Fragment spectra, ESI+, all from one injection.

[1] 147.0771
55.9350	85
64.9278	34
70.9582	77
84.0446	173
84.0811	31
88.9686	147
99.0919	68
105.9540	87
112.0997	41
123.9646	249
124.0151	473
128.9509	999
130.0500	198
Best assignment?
Best ion formula, uncertain: C5H11N2O3+. A better scan would help confirm this. Much of the strong signal is not assigned to this ion. tR 0.6 min.

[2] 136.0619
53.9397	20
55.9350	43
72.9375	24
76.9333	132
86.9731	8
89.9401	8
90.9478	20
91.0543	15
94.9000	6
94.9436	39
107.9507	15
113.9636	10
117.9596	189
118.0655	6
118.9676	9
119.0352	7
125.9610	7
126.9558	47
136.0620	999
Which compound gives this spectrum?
Reads as inorganic or metal-containing ion. A better scan would help confirm this. tR 0.6 min.

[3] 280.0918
86.0966	149	C5H12N+
104.1071	801	C5H14NO+ choline
221.0188	999	C5H11NaO6P+ from *CCOP(=O)([O-])OCC(O)CO
262.0926	192
280.0934	513	C8H20NNaO6P+ (precursor)
Best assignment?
[M+Na]+ of C8H20NO6P, probably Glycero-3-phosphocholine, C[N+](C)(C)CCOP(=O)([O-])OCC(O)CO. tR 0.7 min.
Ranked candidates for C8H20NO6P [M+Na]+: Glycero-3-phosphocholine, C[N+](C)(C)CCOP(=O)([O-])OCC(O)CO, p=83%; not listed, p=17%

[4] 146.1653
58.0656	58	C3H8N+ loss of C4H12N2
60.0561	72
60.0812	54	C3H10N+ loss of C4H10N2
72.0811	999	C4H10N+ from *CCCCN
75.0919	85	C3H11N2+ loss of C4H9N
86.0602	174
87.0442	404
104.0707	94
112.1121	278
128.0819	65
129.1386	176	C7H17N2+ loss of NH3
146.1651	158	C7H20N3+ (precursor)
What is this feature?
[M+H]+ of C7H19N3, probably spermidine, NCCCCNCCCN. tR 0.7 min.
Ranked candidates for C7H19N3 [M+H]+: spermidine, NCCCCNCCCN, p=87%; not listed, p=13%

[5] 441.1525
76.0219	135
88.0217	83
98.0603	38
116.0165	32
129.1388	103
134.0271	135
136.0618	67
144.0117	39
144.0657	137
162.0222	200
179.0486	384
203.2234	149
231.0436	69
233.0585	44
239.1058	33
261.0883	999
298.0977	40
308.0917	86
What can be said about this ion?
Precursor loses C6H12O6 to 261.0883. No confident formula. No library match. tR 0.7 min.

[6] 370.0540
90.0553	45	C3H8NO2+
97.0286	61	C5H5O2+
119.0106	334	C5H4NaO2+
120.9662	535
131.1180	39
132.0769	551	C4H10N3O2+
136.0620	174	C5H6N5+
141.0181	30
158.0440	999	C5H5N5Na+
177.0393	41
234.9979	201
239.1062	583
250.0936	195
272.0760	54	C10H11N5NaO3+ loss of H3PO4
370.0525	233	C10H14N5NaO7P+ (precursor)
Best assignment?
Likely adenosine 5'-monophosphate, Nc1ncnc2c1ncn2C1OC(COP(=O)(O)O)C(O)C1O or a close isomer (C10H14N5O7P, [M+Na]+). Likely class: Purine nucleotides. tR 0.8 min.
Ranked candidates for C10H14N5O7P [M+Na]+: adenosine 5'-monophosphate, Nc1ncnc2c1ncn2C1OC(COP(=O)(O)O)C(O)C1O, p=50%; Alpha-adenosine monophosphate, Nc1ncnc2ncn(C3OC(COP(=O)(O)O)C(O)C3O)c12, p=5%; 3'-AMP, Nc1ncnc2c1ncn2C1OC(CO)C(OP(=O)(O)O)C1O, p=3%; not listed, p=42%

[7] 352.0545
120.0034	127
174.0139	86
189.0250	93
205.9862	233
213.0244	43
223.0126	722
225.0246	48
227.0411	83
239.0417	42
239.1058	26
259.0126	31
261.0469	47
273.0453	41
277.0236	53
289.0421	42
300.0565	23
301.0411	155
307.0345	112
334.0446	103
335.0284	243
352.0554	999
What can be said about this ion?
Precursor loses NH3 to 335.0284, H2O to 334.0446, C5H7NO3 to 223.0126. Candidate ion formulas, none certain: C12H19ClN3O3S2+, score 0.12. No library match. tR 0.8 min.

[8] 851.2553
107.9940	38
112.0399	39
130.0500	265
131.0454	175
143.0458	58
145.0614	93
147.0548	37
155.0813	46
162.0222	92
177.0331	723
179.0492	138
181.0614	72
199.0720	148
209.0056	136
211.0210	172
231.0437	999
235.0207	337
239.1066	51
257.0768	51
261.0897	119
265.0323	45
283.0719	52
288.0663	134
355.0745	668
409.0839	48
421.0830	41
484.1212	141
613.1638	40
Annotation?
No confident formula. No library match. tR 0.8 min.

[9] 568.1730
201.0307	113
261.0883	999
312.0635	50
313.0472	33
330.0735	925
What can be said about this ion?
Candidate ion formulas, none certain: C22H36NO12P2+, score 0.12. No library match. tR 0.8 min.

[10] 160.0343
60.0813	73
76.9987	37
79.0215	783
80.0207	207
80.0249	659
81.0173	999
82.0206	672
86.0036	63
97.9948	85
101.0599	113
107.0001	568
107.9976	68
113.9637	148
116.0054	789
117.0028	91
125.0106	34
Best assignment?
No confident formula. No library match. tR 0.9 min.

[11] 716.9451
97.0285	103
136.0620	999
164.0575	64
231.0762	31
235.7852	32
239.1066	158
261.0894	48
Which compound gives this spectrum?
No confident formula. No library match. tR 0.9 min.

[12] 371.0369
70.0657	34
89.0601	43	C4H9O2+
116.0714	39
119.0105	675	C5H4NaO2+
120.9662	999
133.0968	41
136.0618	34
159.0280	636	C5H4N4NaO+
225.8660	34
234.9980	349
239.1074	133
272.8178	34
293.0258	490
371.0388	124	C10H13N4NaO8P+ (precursor)
What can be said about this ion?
[M+Na]+ of C10H13N4O8P, probably Inosine-5'-monophosphate, O=c1nc[nH]c2c1ncn2C1OC(COP(=O)(O)O)C(O)C1O. tR 1.0 min.
Ranked candidates for C10H13N4O8P [M+Na]+: Inosine-5'-monophosphate, O=c1nc[nH]c2c1ncn2C1OC(COP(=O)(O)O)C(O)C1O, p=72%; not listed, p=28%

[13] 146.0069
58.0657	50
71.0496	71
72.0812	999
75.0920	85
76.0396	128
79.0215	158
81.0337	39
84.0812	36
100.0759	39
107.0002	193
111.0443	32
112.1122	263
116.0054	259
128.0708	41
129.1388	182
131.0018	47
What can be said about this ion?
No confident formula. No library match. tR 1.0 min.

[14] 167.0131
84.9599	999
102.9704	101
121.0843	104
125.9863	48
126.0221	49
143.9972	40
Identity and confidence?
Reads as inorganic or metal-containing ion. tR 1.2 min.

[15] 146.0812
56.9654	33
58.0658	32
71.0496	471	C4H7O+ loss of C2H5NO2
72.0812	679	C4H10N+ loss of C2H2O3
75.0920	60
76.0397	999	C2H6NO2+ loss of C4H6O
79.0215	198
81.0337	43	C5H5O+ loss of CH7NO2
100.0758	43	C5H10NO+ loss of CH2O2
107.0001	46
110.0603	34
111.0441	37
112.1122	155
116.0054	75
128.0708	90	C6H10NO2+ loss of H2O
129.1387	120
131.0016	69
146.0816	57	C6H12NO3+ (precursor)
Which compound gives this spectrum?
Tentatively N-Isobutyrylglycine, CC(C)C(=O)NCC(=O)O (C6H11NO3, [M+H]+). tR 1.2 min.
Ranked candidates for C6H11NO3 [M+H]+: N-Isobutyrylglycine, CC(C)C(=O)NCC(=O)O, p=64%; N-butyrylglycine, CCCC(=O)NCC(=O)O, p=7%; not listed, p=29%

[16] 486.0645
119.0105	169	C5H4NaO2+
120.9662	258
158.0444	62
164.8992	33
234.9979	91
250.7623	32
252.0725	34
256.0439	57
274.0550	999
347.9680	33
What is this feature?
[M+Na]+ of C14H18N5O11P, probably N(6)-(1,2-dicarboxyethyl)-AMP, O=C(O)CC(Nc1ncnc2c1ncn2C1OC(COP(=O)(O)O)C(O)C1O)C(=O)O. Likely class: Purine nucleotides. tR 1.3 min.
Ranked candidates for C14H18N5O11P [M+Na]+: N(6)-(1,2-dicarboxyethyl)-AMP, O=C(O)CC(Nc1ncnc2c1ncn2C1OC(COP(=O)(O)O)C(O)C1O)C(=O)O, p=77%; not listed, p=23%

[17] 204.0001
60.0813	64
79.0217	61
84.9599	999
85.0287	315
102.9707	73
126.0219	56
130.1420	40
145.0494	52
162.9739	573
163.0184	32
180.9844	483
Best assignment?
Reads as inorganic or metal-containing ion. tR 1.3 min.

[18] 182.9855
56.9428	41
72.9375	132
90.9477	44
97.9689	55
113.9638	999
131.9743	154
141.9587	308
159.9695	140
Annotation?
Reads as inorganic or metal-containing ion. tR 1.4 min.

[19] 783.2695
84.0449	95	C4H6NO+
101.0713	32
102.0555	70	C4H8NO2+
120.0446	999	C7H6NO+
130.0505	91	C5H8NO3+
148.0602	130	C5H10NO4+
150.0556	60	C8H8NO2+
168.0663	81	C8H10NO3+
195.0770	65	C9H11N2O3+
196.0610	65	C9H10NO4+
213.0876	43
241.0818	265	C10H13N2O5+
259.0926	127	C10H15N2O6+
277.1049	46	C11H13N6O3+
325.1042	33
686.1263	31
What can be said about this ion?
C32H43N6O17+; most likely C32H42N6O17 as [M+H]+. No structure assigned. tR 1.7 min.
Ranked candidates for C32H42N6O17 [M+H]+: Nc1ccc(C(=O)NC(CCC(=O)NC(CCC(=O)NC(CCC(=O)NC(CCC(=O)NC(CCC(=O)O)C(=O)O)C(=O)O)C(=O)O)C(=O)O)C(=O)O)cc1 (in silico), p=21%; not listed, p=79%

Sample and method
Organism: Mus musculus
Mass spectrometer: Q Exactive
Preparation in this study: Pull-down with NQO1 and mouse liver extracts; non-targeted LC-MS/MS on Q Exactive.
Sample: material: liver extract
Title: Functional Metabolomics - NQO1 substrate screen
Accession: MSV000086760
